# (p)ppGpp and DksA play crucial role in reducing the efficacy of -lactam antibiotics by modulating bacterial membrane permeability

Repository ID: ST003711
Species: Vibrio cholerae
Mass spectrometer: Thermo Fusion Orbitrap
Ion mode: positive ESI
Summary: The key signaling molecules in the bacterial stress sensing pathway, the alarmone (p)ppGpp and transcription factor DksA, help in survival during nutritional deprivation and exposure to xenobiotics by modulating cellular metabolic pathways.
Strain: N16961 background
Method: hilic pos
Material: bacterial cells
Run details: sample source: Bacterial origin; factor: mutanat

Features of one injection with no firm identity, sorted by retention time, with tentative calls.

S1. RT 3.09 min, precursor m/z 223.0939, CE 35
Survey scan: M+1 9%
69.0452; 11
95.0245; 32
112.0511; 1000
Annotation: Composition C8H11N6O2+; not identified further. Estimated probability 1.00.
Assigned peaks: 112.0511: C4H6N3O+

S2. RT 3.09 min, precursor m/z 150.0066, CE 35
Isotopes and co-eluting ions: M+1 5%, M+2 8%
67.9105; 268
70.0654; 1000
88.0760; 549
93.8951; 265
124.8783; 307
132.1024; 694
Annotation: Composition C4H5KN3O+; not identified further. This ion alone may not settle the call. Some main peaks are unassigned, so the spectrum may be mixed.

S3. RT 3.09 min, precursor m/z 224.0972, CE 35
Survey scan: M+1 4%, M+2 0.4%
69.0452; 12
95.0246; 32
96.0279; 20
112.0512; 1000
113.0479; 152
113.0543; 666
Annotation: Composition C8H11N6O2+; not identified further. What was isolated is the M+1 isotope of that ion. Estimated probability 0.98.

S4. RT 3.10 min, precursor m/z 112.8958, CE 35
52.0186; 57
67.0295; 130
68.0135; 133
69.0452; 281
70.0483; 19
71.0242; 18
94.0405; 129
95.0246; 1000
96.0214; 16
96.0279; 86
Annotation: No confident match or formula. The spectrum may be mixed.

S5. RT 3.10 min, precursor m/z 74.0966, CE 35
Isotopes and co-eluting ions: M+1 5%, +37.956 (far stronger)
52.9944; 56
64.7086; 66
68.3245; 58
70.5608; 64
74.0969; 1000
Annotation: Composition C4H12N+; not identified further. A better scan would help confirm this.

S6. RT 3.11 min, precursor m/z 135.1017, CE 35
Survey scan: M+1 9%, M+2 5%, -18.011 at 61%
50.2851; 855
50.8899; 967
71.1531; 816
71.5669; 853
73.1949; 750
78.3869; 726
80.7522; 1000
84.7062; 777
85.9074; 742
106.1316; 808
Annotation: Composition C6H15O3+; not identified further. A better scan would help confirm this. Some main peaks are unassigned, so the spectrum may be mixed.

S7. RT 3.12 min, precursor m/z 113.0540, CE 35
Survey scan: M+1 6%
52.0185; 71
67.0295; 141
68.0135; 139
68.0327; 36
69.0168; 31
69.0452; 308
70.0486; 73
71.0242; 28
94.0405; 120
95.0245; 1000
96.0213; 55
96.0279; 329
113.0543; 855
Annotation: Likely Cytosine, N=c1ccnc(O)[nH]1 (C4H5N3O, [M+H]+). What was isolated is the M+1 isotope of that ion. Estimated probability 0.85.

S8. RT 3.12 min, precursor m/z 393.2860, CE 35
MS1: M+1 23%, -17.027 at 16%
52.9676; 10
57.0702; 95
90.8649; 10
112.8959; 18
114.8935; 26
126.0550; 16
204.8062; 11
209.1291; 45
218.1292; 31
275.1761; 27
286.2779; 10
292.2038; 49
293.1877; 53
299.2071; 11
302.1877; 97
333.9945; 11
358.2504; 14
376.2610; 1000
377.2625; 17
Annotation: Tentatively CC(C)(C)C(=O)Nc1cc(NC(=O)C(C)(C)C)cc(NC(=O)C(C)(C)C)c1 (C21H33N3O3, [M+NH4]+). Estimated probability 0.65.
Assigned peaks: 57.0702: C4H9+; 209.1291: C11H17N2O2+; 292.2038: C16H26N3O2+; 293.1877: C16H25N2O3+; 376.2610: C21H34N3O3+ (NH3 lost)
Ranked candidates for C21H33N3O3 [M+NH4]+: 0.65 CC(C)(C)C(=O)Nc1cc(NC(=O)C(C)(C)C)cc(NC(=O)C(C)(C)C)c1; 0.05 N-[3,5-bis(2-methylbutanoylamino)phenyl]-2-methylbutanamide, CCC(C)C(=O)Nc1cc(NC(=O)C(C)CC)cc(NC(=O)C(C)CC)c1; 0.30 other

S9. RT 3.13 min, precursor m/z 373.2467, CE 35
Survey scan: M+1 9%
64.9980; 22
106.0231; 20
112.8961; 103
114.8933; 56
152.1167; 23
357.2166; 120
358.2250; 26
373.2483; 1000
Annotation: Best ion formula, uncertain: C25H30N3+. What was isolated is the M+1 isotope of that ion.

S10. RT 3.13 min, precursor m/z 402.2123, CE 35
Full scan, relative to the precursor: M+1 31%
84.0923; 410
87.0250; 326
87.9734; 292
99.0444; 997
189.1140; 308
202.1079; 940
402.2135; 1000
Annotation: Ion C19H32NO8+, likely [M+H]+ of C19H31NO8; structure open. A better scan would help confirm this. Estimated probability 0.92.
Assigned peaks: 99.0444: C5H7O2+; 189.1140: C9H17O4+; 202.1079: C9H16NO4+; 402.2135: precursor
Ranked candidates for C19H31NO8 [M+H]+: 0.20 CC1(C)CC(OC(=O)CCC(=O)O)CC(C)(C)N1CCOC(=O)CCC(=O)O (in silico); 0.80 other

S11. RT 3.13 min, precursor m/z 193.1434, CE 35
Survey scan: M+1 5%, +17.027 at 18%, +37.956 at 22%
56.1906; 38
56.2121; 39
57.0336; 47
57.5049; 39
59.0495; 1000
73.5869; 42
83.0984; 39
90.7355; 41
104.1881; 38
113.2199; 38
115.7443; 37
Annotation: Ion C9H21O4+, likely [M+H]+ of C9H20O4; structure open. Estimated probability 0.74.
Assigned peaks: 57.0336: C3H5O+; 59.0495: C3H7O+

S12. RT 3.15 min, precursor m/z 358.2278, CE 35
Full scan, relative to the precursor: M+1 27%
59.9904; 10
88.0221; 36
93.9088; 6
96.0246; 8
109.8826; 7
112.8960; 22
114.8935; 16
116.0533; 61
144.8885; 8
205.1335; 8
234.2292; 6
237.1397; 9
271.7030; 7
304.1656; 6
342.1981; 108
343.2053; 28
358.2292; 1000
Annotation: Ion C24H28N3+, likely [M]+ of C24H28N3; structure open. Estimated probability 0.76.
Assigned peaks: 237.1397: C16H17N2+; 342.1981: C23H24N3+ (CH4 lost); 343.2053: C23H25N3+•; 358.2292: precursor
Ranked candidates for C24H28N3 [M]+: 0.48 CNc1ccc(C(=C2C=CC(=[N+](C)C)C=C2)c2ccc(N(C)C)cc2)cc1; 0.52 other

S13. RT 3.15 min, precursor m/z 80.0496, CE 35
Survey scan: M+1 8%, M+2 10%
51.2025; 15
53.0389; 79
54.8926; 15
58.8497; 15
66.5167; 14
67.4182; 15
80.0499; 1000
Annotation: Composition C5H6N+; not identified further. A better scan would help confirm this. Estimated probability 0.97.
Assigned peaks: 53.0389: C4H5+ (HCN lost); 80.0499: precursor

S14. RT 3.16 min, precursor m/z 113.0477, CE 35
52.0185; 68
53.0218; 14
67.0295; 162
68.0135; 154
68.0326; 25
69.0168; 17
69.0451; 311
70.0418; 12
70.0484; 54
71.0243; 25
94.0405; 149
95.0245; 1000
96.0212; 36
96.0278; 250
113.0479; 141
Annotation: No annotation. The spectrum may be mixed.

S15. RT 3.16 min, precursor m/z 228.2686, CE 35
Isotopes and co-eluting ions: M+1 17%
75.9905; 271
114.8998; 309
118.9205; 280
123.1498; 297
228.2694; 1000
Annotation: Best ion formula, uncertain: C15H34N+.
